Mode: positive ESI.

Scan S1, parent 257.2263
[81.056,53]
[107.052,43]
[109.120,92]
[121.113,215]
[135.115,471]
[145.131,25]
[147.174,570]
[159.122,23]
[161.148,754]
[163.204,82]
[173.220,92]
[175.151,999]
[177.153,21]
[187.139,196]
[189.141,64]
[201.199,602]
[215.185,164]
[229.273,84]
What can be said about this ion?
Ion formula C19H29+; adduct and structure open. This scan alone may not settle the call. Much of the strong signal is not assigned to this ion. RT 1714 s.

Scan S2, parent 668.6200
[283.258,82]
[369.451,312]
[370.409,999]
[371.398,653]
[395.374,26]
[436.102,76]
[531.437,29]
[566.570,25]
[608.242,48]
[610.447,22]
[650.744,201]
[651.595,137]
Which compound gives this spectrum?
Best ion formula, uncertain: C41H82NO5+. This scan alone may not settle the call. RT 1721 s.

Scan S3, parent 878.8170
[551.605,53]
[577.677,919]
[579.574,835] C38H75O3+
[605.611,999]
[606.306,25]
[861.867,122]
Annotation?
Best ion formula, uncertain: C55H108NO6+. Estimated probability 0.59. RT 1722 s.

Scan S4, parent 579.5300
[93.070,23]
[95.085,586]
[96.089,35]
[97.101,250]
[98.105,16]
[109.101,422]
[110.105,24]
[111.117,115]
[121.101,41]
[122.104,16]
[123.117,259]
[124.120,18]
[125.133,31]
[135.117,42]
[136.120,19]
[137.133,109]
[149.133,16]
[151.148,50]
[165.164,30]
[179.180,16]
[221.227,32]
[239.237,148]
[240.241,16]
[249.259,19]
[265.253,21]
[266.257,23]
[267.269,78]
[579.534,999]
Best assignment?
Fragments with one fitting formula: 165.164 C12H21+, 151.148 C11H19+, 137.133 C10H17+, 135.117 C10H15+, 125.133 C9H17+, 123.117 C9H15+, 121.101 C9H13+, 111.117 C8H15+, 109.101 C8H13+, 97.101 C7H13+, 95.085 C7H11+. No confident formula. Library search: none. RT 1726 s.

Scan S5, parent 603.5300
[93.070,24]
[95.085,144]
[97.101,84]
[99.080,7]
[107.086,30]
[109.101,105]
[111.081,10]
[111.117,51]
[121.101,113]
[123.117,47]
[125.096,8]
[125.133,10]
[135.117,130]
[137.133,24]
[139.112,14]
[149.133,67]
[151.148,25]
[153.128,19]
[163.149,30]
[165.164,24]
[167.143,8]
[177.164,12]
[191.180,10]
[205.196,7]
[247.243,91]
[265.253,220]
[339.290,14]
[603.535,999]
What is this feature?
Fragments with one fitting formula: 165.164 C12H21+, 163.149 C12H19+, 153.128 C10H17O+, 151.148 C11H19+, 149.133 C11H17+, 139.112 C9H15O+, 137.133 C10H17+, 135.117 C10H15+, 123.117 C9H15+, 121.101 C9H13+, 111.117 C8H15+, 109.101 C8H13+, 107.086 C8H11+, 97.101 C7H13+, 95.085 C7H11+, 93.070 C7H9+. No confident formula. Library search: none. RT 1726 s.

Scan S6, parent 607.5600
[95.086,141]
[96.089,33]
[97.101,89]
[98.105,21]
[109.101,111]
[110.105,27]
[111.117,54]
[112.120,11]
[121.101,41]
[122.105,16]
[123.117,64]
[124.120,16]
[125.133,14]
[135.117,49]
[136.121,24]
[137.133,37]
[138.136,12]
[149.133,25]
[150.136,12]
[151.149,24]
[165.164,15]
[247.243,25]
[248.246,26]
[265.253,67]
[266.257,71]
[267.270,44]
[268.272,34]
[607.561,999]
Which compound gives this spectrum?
Fragments with one fitting formula: 165.164 C12H21+, 151.149 C11H19+, 149.133 C11H17+, 137.133 C10H17+, 135.117 C10H15+, 125.133 C9H17+, 123.117 C9H15+, 121.101 C9H13+, 111.117 C8H15+, 109.101 C8H13+, 97.101 C7H13+, 95.086 C7H11+. No confident formula. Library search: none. RT 1729 s.

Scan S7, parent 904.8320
[577.639,33]
[603.673,702]
[605.645,999]
[607.644,116]
[631.676,51] C44H87O+
[887.919,144]
Which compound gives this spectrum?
Best ion formula, uncertain: C57H110NO6+. Estimated probability 0.85. RT 1731 s.

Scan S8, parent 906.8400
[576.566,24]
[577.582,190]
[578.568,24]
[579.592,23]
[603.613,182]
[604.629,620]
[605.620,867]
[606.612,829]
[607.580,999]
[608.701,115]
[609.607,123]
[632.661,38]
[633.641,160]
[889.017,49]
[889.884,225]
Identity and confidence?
Best ion formula, uncertain: C57H110NO6+. The selected precursor is its M+2 isotope peak. RT 1731 s.

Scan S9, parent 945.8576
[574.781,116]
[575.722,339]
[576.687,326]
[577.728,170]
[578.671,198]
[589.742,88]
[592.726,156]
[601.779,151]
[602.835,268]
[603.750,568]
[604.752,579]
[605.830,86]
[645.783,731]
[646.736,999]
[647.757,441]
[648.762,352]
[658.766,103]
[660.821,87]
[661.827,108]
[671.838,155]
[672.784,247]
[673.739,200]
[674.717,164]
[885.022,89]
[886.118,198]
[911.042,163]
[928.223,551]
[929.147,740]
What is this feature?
Best ion formula, uncertain: C59H113N2O6+. Another ion of the same compound would help confirm this. RT 1733 s.

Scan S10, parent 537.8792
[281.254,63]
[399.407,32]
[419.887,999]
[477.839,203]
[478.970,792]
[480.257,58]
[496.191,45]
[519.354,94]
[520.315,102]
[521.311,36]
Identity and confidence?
Reads as inorganic or metal-containing ion. This scan alone may not settle the call. Estimated probability 0.78. RT 1746 s.

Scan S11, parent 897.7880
[95.086,19] C7H11+
[97.101,12] C7H13+
[109.101,15] C8H13+
[123.117,10] C9H15+
[135.117,8] C10H15+
[264.269,14]
[265.253,13] C18H33O+
[577.520,19] C37H69O4+
[579.536,16] C37H71O4+
[591.536,105] C38H71O4+
[592.540,29]
[593.551,90] C38H73O4+
[594.555,23]
[599.503,20] C37H68NaO4+
[601.518,16]
[605.552,72] C39H73O4+
[606.555,20]
[613.517,103] C38H70NaO4+
[614.521,29]
[615.534,77]
[616.538,19]
[619.567,36] C40H75O4+
[620.572,9]
[627.533,69] C39H72NaO4+
[628.537,20]
[641.550,33] C40H74NaO4+
[642.551,9]
[897.789,999] C56H106NaO6+ (precursor)
Annotation?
C56H106NaO6+; most likely C56H106O6 as [M+Na]+. No structure assigned. Estimated probability 0.82. RT 1746 s.

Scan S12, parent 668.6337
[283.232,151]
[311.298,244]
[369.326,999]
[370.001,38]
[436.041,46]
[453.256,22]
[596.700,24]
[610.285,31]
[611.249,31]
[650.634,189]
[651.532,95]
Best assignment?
Ion formula C45H82NO2+; adduct and structure open. This scan alone may not settle the call. Much of the strong signal is not assigned to this ion. RT 1753 s.

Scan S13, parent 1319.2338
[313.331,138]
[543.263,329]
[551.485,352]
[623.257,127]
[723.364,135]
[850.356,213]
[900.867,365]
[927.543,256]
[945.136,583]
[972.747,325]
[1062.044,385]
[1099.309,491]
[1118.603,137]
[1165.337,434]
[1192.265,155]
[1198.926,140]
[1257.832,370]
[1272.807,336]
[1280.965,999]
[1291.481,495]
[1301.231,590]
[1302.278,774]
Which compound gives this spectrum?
Best ion formula, uncertain: C90H160NO4+. Another ion of the same compound would help confirm this. RT 1755 s.

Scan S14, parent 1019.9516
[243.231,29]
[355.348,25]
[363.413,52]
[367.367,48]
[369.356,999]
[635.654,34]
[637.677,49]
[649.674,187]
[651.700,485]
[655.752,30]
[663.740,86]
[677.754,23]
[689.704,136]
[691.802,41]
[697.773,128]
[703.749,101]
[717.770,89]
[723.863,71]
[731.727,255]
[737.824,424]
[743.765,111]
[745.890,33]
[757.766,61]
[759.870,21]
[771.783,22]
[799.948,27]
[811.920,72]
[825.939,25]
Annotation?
Best ion formula, uncertain: C72H123O2+. This scan alone may not settle the call. Much of the strong signal is not assigned to this ion. RT 1756 s.

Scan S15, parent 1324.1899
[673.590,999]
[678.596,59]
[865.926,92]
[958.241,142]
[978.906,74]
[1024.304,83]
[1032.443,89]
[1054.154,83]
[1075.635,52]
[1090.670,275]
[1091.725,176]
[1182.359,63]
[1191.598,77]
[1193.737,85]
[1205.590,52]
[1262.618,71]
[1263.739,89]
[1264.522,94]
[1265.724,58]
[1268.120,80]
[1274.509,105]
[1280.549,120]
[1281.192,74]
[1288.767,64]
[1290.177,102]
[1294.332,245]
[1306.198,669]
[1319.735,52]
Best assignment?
Best ion formula, uncertain: C90H156NaO4+. Another ion of the same compound would help confirm this. RT 1758 s.

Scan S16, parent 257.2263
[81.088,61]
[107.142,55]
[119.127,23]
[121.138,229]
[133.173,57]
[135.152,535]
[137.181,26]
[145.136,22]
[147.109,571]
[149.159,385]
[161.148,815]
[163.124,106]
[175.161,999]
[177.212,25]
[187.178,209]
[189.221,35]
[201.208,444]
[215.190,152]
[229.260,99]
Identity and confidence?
Ion formula C19H29+; adduct and structure open. This scan alone may not settle the call. Much of the strong signal is not assigned to this ion. RT 1758 s.

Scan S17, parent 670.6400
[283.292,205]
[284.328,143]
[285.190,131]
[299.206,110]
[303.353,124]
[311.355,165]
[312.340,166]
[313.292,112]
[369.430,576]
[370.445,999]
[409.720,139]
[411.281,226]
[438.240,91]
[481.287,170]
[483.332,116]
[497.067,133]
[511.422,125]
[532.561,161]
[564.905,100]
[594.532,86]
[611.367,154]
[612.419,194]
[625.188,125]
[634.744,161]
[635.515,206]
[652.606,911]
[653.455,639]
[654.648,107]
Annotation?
Best ion formula, uncertain: C45H82NO2+. The selected precursor is its M+2 isotope peak. RT 1759 s.

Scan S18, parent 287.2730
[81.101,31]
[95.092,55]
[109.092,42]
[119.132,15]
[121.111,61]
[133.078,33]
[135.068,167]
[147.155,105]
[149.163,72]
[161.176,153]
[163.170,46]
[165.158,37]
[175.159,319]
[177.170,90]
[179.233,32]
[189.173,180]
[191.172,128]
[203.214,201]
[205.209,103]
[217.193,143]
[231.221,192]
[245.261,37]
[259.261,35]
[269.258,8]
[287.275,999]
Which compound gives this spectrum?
Ion formula C21H35+; adduct and structure open. This scan alone may not settle the call. Much of the strong signal is not assigned to this ion. RT 1760 s.

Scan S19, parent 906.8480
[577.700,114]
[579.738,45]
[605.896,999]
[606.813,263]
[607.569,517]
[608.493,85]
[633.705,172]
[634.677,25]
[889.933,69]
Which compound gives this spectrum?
Best ion formula, uncertain: C57H112NO6+. This scan alone may not settle the call. RT 1762 s.

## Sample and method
Organism: Homo sapiens
MS platform: LTQ Velos ETD
Study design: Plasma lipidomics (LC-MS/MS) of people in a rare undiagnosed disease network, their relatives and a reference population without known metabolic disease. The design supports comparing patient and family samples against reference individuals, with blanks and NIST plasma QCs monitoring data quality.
Method: LC-MS/MS lipidomics positive mode
Material: blood plasma
Clinical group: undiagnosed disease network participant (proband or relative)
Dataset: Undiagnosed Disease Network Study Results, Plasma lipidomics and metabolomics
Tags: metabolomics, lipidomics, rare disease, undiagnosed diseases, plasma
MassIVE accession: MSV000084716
